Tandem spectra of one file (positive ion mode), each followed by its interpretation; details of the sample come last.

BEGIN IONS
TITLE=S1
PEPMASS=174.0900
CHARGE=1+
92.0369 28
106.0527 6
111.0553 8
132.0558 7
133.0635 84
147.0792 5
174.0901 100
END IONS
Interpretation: By mass alone: 132.0558 C7H6N3+. tR 738 s.

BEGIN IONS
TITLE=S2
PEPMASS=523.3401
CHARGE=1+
142.9386 60 C2KO5+
523.3406 100 precursor
END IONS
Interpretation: Best ion formula, uncertain: C28H52KO6+. Another ion of the same compound would help confirm this. (p = 0.73). tR 741 s.

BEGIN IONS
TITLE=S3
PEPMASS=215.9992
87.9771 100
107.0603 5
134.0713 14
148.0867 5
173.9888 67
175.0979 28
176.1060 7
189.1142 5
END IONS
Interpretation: Mass differences fit C2H2O to 173.9888. tR 745 s.

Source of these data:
MS platform: Q Exactive
Method: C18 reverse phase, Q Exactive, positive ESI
Run type: blank
Data set: Lab ETNP 2017 and 2018
Tags: DOM, marine metabolomes
